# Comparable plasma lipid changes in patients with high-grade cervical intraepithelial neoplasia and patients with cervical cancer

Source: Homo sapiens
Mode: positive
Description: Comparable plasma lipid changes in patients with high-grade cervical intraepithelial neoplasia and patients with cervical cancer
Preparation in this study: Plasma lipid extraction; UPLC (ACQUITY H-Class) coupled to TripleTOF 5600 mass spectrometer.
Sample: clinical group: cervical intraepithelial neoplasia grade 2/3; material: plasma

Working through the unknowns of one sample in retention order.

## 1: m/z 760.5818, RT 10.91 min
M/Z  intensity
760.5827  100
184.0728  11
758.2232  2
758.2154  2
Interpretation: Probably PC 34:1, C42H82NO8P, as [M+H]+.

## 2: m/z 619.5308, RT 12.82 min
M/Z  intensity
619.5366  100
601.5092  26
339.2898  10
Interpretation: Tentative composition C39H71O5+.

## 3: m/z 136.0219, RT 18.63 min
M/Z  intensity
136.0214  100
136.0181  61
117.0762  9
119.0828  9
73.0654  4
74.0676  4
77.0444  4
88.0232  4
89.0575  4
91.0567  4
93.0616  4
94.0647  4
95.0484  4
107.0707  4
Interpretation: Tentative composition C7H6NS+. The call may need more than this one scan.
